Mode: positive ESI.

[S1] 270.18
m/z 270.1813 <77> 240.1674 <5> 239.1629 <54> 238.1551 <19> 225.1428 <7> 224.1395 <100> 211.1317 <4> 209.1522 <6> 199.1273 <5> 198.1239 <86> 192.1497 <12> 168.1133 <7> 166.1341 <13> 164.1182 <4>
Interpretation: By mass alone: 168.1133 C8H14N3O+, 166.1341 C9H16N3+. No formula scored well. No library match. RT 1.8 min.

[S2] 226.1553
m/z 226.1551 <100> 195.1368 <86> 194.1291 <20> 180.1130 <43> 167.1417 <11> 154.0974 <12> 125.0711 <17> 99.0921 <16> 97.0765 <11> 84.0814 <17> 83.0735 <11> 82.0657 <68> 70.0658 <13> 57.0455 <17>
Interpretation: By mass alone: 154.0974 C7H12N3O+, 125.0711 C6H9N2O+, 99.0921 C5H11N2+, 97.0765 C5H9N2+, 84.0814 C5H10N+, 82.0657 C5H8N+, 70.0658 C4H8N+, 57.0455 C2H5N2+. Commonly read as 84.0814 (lysine or pipecolate immonium), 70.0658 (proline immonium), though other structures fit. No formula scored well. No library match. RT 1.8 min.

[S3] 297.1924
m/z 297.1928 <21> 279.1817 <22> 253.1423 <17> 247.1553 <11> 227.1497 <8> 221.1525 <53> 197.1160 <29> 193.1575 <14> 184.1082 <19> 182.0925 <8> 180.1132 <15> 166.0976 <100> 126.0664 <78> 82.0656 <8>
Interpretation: By mass alone: 166.0976 C8H12N3O+, 126.0664 C5H8N3O+, 82.0656 C5H8N+. No formula scored well. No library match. RT 1.8 min.

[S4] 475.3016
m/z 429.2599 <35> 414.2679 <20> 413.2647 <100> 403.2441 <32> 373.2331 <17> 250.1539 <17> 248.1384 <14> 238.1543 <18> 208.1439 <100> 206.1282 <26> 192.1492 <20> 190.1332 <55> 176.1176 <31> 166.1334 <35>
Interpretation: By mass alone: 166.1334 C9H16N3+. No formula scored well. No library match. RT 1.9 min.

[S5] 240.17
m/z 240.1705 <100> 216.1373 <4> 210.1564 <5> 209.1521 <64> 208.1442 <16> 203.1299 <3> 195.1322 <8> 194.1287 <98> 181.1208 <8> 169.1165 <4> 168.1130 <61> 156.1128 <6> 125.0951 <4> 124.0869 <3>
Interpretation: By mass alone: 168.1130 C8H14N3O+, 156.1128 C7H14N3O+. No formula scored well. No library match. RT 1.8 min.

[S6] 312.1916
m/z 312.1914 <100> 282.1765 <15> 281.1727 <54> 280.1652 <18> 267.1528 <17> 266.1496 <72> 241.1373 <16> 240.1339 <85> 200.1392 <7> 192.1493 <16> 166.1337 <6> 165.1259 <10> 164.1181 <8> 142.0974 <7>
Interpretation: By mass alone: 166.1337 C9H16N3+, 164.1181 C9H14N3+, 142.0974 C6H12N3O+. No formula scored well. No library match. RT 1.8 min.

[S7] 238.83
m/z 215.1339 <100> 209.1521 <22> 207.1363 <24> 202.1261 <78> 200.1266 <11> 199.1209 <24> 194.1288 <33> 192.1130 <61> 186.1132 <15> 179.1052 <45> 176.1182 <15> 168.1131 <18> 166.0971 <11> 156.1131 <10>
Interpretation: No formula scored well. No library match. RT 1.8 min.

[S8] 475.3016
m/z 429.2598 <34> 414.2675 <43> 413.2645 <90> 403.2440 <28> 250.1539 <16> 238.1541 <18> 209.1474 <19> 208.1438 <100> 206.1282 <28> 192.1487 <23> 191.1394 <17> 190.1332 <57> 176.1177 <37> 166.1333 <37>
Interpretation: By mass alone: 166.1333 C9H16N3+. No formula scored well. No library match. RT 1.8 min.

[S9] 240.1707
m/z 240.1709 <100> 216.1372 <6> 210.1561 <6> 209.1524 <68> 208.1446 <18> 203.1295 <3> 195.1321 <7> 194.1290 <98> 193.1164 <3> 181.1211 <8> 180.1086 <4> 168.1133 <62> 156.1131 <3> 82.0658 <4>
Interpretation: By mass alone: 168.1133 C8H14N3O+. No formula scored well. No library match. RT 1.7 min.

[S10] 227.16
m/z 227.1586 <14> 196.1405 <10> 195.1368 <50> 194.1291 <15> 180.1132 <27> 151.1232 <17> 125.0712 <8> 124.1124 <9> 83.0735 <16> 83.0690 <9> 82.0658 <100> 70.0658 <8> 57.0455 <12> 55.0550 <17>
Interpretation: By mass alone: 82.0658 C5H8N+, 70.0658 C4H8N+, 57.0455 C2H5N2+, 55.0550 C4H7+. No formula scored well. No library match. RT 1.7 min.

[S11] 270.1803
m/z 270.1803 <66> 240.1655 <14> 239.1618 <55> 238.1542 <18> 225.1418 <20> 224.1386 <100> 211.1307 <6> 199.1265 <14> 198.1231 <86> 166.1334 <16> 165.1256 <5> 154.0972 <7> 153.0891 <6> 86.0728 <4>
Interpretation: By mass alone: 166.1334 C9H16N3+, 154.0972 C7H12N3O+. No formula scored well. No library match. RT 1.8 min.

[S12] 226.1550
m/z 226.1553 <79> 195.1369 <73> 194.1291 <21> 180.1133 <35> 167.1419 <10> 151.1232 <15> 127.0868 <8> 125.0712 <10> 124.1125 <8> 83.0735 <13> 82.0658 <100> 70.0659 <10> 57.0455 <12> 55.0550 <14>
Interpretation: By mass alone: 151.1232 C9H15N2+, 127.0868 C6H11N2O+, 125.0712 C6H9N2O+, 124.1125 C8H14N+, 82.0658 C5H8N+, 70.0659 C4H8N+, 57.0455 C2H5N2+, 55.0550 C4H7+. No formula scored well. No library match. RT 1.7 min.

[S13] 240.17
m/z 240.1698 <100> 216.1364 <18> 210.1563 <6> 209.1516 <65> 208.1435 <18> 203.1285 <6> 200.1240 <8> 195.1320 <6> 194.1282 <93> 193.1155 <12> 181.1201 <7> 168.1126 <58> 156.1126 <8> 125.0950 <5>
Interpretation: By mass alone: 168.1126 C8H14N3O+. No formula scored well. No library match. RT 1.8 min.

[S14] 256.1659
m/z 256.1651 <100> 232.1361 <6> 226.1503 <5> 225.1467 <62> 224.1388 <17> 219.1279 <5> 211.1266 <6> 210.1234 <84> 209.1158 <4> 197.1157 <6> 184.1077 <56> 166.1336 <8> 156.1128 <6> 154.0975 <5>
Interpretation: By mass alone: 166.1336 C9H16N3+, 156.1128 C7H14N3O+, 154.0975 C7H12N3O+. No formula scored well. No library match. RT 1.7 min.

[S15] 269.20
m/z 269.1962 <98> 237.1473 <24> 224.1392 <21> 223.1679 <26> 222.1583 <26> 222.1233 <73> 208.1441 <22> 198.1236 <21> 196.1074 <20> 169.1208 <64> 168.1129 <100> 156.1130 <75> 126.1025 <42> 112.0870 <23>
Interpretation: No formula scored well. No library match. RT 1.7 min.

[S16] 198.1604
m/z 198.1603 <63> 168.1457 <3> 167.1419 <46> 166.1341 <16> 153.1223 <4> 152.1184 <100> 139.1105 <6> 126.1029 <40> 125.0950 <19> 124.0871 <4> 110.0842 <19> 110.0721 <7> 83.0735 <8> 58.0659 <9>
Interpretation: By mass alone: 166.1341 C9H16N3+, 152.1184 C8H14N3+, 126.1029 C6H12N3+, 58.0659 C3H8N+. No formula scored well. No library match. RT 1.7 min.

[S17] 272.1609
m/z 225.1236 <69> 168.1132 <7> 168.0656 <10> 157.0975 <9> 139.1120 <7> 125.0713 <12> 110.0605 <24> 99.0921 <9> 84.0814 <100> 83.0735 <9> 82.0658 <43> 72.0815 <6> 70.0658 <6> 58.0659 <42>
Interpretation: By mass alone: 168.1132 C8H14N3O+, 157.0975 C7H13N2O2+, 139.1120 C9H15O+, 125.0713 C6H9N2O+, 110.0605 C6H8NO+, 99.0921 C5H11N2+, 84.0814 C5H10N+, 82.0658 C5H8N+, 72.0815 C4H10N+, 70.0658 C4H8N+, 58.0659 C3H8N+. Commonly read as 84.0814 (lysine or pipecolate immonium), though other structures fit. No formula scored well. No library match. RT 1.7 min.

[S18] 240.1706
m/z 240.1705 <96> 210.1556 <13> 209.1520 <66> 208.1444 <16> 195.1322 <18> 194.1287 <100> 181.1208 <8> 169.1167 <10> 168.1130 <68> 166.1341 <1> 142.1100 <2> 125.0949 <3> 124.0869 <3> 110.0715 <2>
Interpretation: By mass alone: 168.1130 C8H14N3O+. No formula scored well. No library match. RT 1.7 min.

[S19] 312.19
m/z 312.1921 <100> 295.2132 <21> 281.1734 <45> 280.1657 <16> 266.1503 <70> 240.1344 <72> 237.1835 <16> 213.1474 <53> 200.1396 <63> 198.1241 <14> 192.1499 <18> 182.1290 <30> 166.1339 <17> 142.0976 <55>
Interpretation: By mass alone: 166.1339 C9H16N3+, 142.0976 C6H12N3O+. No formula scored well. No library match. RT 1.8 min.

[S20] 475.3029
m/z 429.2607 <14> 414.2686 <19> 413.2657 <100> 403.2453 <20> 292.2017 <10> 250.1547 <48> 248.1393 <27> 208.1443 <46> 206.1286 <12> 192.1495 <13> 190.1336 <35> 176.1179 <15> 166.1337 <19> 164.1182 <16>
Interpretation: By mass alone: 166.1337 C9H16N3+, 164.1182 C9H14N3+. No formula scored well. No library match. RT 1.8 min.

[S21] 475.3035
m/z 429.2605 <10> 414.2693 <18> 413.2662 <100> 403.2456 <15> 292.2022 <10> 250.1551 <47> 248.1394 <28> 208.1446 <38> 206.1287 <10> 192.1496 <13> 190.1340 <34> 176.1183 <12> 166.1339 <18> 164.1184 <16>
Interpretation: By mass alone: 166.1339 C9H16N3+, 164.1184 C9H14N3+. No formula scored well. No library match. RT 1.7 min.

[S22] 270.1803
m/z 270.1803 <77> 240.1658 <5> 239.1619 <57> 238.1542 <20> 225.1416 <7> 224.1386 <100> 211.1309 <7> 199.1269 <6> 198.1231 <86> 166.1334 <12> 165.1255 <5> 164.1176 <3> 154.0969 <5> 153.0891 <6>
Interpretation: By mass alone: 166.1334 C9H16N3+. No formula scored well. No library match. RT 1.8 min.

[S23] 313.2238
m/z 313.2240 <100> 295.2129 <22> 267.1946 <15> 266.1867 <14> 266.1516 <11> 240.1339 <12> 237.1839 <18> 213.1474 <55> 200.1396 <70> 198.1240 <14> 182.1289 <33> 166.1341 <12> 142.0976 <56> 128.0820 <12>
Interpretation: By mass alone: 166.1341 C9H16N3+, 142.0976 C6H12N3O+, 128.0820 C5H10N3O+. No formula scored well. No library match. RT 1.8 min.

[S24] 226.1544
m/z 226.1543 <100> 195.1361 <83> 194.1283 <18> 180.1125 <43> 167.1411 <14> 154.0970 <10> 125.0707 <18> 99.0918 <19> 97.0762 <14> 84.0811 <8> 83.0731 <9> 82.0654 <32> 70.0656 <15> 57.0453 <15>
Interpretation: By mass alone: 154.0970 C7H12N3O+, 99.0918 C5H11N2+, 97.0762 C5H9N2+, 84.0811 C5H10N+, 82.0654 C5H8N+, 70.0656 C4H8N+, 57.0453 C2H5N2+. Commonly read as 70.0656 (proline immonium), though other structures fit. No formula scored well. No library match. RT 1.8 min.

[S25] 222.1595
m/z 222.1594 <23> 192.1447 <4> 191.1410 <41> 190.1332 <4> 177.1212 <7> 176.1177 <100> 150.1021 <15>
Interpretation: By mass alone: 150.1021 C8H12N3+. No formula scored well. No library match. RT 1.9 min.

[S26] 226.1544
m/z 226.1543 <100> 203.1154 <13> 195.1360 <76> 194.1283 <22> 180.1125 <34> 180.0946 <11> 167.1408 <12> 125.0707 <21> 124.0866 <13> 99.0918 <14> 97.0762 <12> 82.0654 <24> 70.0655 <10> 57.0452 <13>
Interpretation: By mass alone: 124.0866 C6H10N3+, 99.0918 C5H11N2+, 97.0762 C5H9N2+, 82.0654 C5H8N+, 70.0655 C4H8N+, 57.0452 C2H5N2+. No formula scored well. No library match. RT 1.9 min.

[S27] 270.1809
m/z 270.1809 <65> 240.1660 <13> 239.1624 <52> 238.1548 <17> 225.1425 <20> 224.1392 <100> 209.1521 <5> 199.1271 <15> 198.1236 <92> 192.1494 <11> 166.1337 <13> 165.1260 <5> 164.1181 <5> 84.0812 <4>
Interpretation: By mass alone: 166.1337 C9H16N3+. No formula scored well. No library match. RT 1.8 min.

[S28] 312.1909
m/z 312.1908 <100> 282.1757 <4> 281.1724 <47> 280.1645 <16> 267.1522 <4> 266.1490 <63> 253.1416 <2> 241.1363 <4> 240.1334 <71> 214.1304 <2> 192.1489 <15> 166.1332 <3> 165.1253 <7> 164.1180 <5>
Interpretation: By mass alone: 164.1180 C9H14N3+. No formula scored well. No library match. RT 1.8 min.

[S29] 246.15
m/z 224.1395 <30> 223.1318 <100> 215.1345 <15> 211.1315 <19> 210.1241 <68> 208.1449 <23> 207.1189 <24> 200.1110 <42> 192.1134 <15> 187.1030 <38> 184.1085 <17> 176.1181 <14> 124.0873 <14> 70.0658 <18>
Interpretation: By mass alone: 70.0658 C4H8N+. Commonly read as 70.0658 (proline immonium), though other structures fit. No formula scored well. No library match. RT 1.7 min.

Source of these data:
Organism: Euphorbiaceae
Instrument: Q-Exactive Plus
Preparation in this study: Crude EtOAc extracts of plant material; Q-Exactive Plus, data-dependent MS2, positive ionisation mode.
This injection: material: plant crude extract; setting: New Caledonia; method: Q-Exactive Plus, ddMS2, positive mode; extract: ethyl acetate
Title: New Caledonian Euphorbiaceae part1
